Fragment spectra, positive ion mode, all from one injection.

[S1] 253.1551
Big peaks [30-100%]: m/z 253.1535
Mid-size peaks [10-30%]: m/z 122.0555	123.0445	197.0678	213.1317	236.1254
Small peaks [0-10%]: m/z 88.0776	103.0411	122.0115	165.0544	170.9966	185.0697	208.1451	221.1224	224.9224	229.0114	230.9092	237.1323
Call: Best ion formula, uncertain: C13H21N2O3+. A better scan would help confirm this. tR 32 s.

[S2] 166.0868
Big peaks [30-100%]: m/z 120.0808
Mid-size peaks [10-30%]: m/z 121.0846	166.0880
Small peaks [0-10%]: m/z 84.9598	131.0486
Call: [M+H]+ of C9H11NO2, probably Phenylalanine, NC(Cc1ccccc1)C(=O)O. A better scan would help confirm this. tR 33 s.
Peaks:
166.0880 C9H12NO2+ precursor
131.0486 C9H7O+
120.0808 C8H10N+ phenylalanine immonium
Ranked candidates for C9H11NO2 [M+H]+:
Phenylalanine, NC(Cc1ccccc1)C(=O)O 0.76
other 0.24

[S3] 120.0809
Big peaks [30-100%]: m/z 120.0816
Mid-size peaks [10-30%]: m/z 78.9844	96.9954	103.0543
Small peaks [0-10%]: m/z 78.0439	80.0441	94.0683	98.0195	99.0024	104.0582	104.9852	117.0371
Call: Best ion formula, uncertain: C8H10N+. tR 33 s.

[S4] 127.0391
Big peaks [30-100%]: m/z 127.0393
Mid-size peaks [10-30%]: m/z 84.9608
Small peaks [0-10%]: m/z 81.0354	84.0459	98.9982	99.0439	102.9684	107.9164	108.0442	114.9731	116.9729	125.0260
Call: Best ion formula, uncertain: C6H7O3+. This spectrum alone may not be enough to confirm it. tR 36 s.

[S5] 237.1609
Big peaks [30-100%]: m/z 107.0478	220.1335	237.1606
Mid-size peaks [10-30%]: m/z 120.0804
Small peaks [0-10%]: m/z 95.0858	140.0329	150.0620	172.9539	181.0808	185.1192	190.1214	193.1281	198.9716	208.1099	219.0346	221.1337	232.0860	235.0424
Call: Best ion formula, uncertain: C13H21N2O2+. tR 40 s.

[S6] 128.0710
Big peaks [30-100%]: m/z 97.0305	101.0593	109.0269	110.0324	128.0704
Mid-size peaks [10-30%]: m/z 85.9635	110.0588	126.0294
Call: C6H10NO2+; most likely C6H9NO2 as [M+H]+. No structure assigned. tR 54 s.

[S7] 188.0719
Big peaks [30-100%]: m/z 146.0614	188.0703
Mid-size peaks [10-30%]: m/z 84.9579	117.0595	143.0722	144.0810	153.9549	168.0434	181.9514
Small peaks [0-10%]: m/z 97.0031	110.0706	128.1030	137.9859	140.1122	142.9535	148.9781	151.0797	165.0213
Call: Composition C11H10NO2+; not identified further. A better scan would help confirm this. tR 55 s.

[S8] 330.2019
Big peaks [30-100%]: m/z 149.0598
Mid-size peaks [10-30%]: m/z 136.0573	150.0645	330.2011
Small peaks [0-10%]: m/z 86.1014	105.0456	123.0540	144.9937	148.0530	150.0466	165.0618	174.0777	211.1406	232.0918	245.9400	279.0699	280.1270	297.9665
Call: Best ion formula, uncertain: C15H28N3O5+. This ion alone may not settle the call. tR 58 s.
Peaks:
330.2011 C15H28N3O5+ precursor
232.0918 C8H14N3O5+
149.0598 C9H9O2+
105.0456 C6H5N2+

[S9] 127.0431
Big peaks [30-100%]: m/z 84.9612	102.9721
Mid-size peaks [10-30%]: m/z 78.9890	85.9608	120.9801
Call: Likely inorganic or metal-containing ion. tR 68 s.

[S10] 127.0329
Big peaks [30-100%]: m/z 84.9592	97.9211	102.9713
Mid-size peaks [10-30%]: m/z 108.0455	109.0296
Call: No formula scored well. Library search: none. tR 69 s.

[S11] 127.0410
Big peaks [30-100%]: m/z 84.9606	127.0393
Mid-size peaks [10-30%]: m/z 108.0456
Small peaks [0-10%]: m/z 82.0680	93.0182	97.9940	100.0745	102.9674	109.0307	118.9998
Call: Likely inorganic or metal-containing ion. A better scan would help confirm this. tR 72 s.

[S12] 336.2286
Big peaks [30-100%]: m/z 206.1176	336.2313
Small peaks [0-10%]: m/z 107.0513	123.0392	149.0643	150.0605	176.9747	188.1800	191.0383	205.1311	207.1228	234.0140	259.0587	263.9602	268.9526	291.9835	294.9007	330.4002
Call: C18H30N3O3+; most likely C18H29N3O3 as [M+H]+. No structure assigned. Class: Phenols. A better scan would help confirm this. tR 80 s.
Peaks:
336.2313 C18H30N3O3+ precursor
206.1176 C12H16NO2+
Ranked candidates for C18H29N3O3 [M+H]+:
CC(=O)NCCCCNCCCNC(=O)CCc1ccc(O)cc1 (in silico) 0.20
other 0.80

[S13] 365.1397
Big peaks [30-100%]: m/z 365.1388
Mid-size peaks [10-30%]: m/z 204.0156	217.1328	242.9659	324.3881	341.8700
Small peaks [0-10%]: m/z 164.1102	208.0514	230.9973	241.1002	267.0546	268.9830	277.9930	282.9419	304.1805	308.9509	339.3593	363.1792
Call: Best ion formula, uncertain: C17H26NaO5S+. This ion alone may not settle the call. tR 82 s.

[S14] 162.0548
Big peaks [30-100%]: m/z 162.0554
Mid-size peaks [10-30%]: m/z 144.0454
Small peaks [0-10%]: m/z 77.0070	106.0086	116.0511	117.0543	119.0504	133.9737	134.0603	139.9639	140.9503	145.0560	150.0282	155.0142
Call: Composition C9H8NO2+; not identified further. May be an in-source fragment. tR 88 s.

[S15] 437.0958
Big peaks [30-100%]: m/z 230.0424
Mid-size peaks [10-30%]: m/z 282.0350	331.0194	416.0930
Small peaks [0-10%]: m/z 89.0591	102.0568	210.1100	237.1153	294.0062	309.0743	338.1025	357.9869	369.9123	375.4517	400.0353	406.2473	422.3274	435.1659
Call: Best ion formula, uncertain: C20H18N2NaO8+. A better scan would help confirm this. tR 93 s.
Peaks:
230.0424 C10H9NNaO4+
89.0591 C4H9O2+

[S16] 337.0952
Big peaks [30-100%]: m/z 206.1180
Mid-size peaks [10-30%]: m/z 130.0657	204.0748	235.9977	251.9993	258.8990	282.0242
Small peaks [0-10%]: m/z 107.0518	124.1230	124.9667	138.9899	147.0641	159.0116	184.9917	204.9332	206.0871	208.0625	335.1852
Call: Tentatively Clonixeril, Cc1c(Cl)cccc1Nc1ncccc1C(=O)OCC(O)CO (C16H17ClN2O4, [M+H]+). A better scan would help confirm this. tR 95 s.
Peaks:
206.1180 C12H16NO2+
147.0641 C6H11O4+
138.9899 C2H4ClN2O3+
130.0657 C9H8N+
Ranked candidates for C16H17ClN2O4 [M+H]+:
Clonixeril, Cc1c(Cl)cccc1Nc1ncccc1C(=O)OCC(O)CO 0.51
other 0.49

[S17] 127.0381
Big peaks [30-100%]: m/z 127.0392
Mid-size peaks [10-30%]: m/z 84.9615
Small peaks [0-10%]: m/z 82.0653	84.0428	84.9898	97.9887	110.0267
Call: Best ion formula, uncertain: C6H7O3+. A better scan would help confirm this. tR 102 s.

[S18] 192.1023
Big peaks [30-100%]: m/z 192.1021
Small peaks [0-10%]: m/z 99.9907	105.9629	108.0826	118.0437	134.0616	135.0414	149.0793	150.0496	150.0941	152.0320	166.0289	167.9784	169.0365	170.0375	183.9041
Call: Best ion formula, uncertain: C11H14NO2+. tR 122 s.

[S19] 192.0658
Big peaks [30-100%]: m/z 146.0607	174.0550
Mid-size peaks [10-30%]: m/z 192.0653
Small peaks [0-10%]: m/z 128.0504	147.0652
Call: [M+H]+ of C10H9NO3, probably (2-oxo-2,3-dihydro-1H-indol-3-yl)acetic acid, O=C(O)CC1C(O)=Nc2ccccc21. tR 128 s.
Peaks:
192.0653 C10H10NO3+ precursor
174.0550 C10H8NO2+
146.0607 C9H8NO+
128.0504 C9H6N+
Ranked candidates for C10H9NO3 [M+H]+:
(2-oxo-2,3-dihydro-1H-indol-3-yl)acetic acid, O=C(O)CC1C(O)=Nc2ccccc21 0.78
4-hydroxy-1,2-dihydroquinoline-2-carboxylic acid, O=C(O)C1C=C(O)c2ccccc2N1 0.03
other 0.19

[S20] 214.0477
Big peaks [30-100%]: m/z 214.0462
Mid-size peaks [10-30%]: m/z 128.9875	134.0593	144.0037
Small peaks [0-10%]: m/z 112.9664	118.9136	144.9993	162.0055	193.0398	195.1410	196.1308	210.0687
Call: Best ion formula, uncertain: C10H9NNaO3+. This ion alone may not settle the call. tR 128 s.

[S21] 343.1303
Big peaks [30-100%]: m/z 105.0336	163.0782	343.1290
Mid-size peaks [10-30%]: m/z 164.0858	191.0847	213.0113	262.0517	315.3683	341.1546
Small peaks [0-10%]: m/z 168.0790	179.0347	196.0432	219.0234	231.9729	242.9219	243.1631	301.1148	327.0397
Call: Best ion formula, uncertain: C18H19N2O5+. A better scan would help confirm this. tR 135 s.

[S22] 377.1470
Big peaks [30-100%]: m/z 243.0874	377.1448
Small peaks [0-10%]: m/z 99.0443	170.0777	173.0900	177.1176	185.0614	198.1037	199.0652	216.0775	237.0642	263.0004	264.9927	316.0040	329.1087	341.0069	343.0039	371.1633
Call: Tentatively Riboflavin, Cc1cc2nc3c(=O)[nH]c(=O)nc-3n(CC(O)C(O)C(O)CO)c2cc1C (C17H20N4O6, [M+H]+). tR 136 s.
Peaks:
377.1448 C17H21N4O6+ precursor
237.0642 C14H9N2O2+
216.0775 C11H10N3O2+
198.1037 C12H12N3+
170.0777 C3H12N3O5+
99.0443 C5H7O2+
Ranked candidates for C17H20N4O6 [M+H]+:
Riboflavin, Cc1cc2nc3c(=O)[nH]c(=O)nc-3n(CC(O)C(O)C(O)CO)c2cc1C 0.56
Cc1ccc2c(nc3c(=O)[nH]c(=O)nc-3n2CC(O)C(O)C(O)CO)c1C 0.05
other 0.39

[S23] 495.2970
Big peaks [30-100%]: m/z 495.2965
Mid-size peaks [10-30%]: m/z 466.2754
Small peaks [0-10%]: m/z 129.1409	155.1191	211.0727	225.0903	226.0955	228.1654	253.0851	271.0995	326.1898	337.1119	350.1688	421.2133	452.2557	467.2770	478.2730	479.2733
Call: C28H39N4O4+; most likely C28H38N4O4 as [M+H]+. No structure assigned. tR 138 s.
Peaks:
495.2965 C28H39N4O4+ precursor
478.2730 C28H36N3O4+
452.2557 C26H34N3O4+
421.2133 C25H29N2O4+
253.0851 C16H13O3+
225.0903 C15H13O2+
211.0727 C9H11N2O4+
155.1191 C8H15N2O+
Ranked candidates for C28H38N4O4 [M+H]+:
O=C1CC2NCCCNCCCCN(CCCN1)C(=O)CCc1ccc(O)c(c1)Oc1ccc2cc1 (in silico) 0.08
O=C1CC2NCCCNCCCCN(CCCN1)C(=O)C(Cc1ccc(O)cc1)c1cc2ccc1O (in silico) 0.03
other 0.89

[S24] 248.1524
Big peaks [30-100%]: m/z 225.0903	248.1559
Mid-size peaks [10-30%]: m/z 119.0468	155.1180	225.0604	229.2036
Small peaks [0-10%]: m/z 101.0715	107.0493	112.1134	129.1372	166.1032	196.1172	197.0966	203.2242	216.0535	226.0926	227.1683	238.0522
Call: Low-mass fragments fit 112.1134 C7H14N+, 101.0715 C4H9N2O+. No formula scored well. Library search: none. tR 138 s.

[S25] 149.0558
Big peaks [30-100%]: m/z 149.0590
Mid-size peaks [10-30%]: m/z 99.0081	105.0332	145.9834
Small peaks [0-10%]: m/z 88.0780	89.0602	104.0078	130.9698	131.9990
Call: No formula scored well. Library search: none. tR 139 s.

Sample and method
Organism or sample type: Homo sapiens
Mass spectrometer: impact
Time: day 12
Method: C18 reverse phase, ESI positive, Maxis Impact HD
Material: feces
Extract: ethanol-water (9:1)
Clinical group: healthy
Project: Malawi Legume Study
Keywords: Stool, metabolomics
Accession: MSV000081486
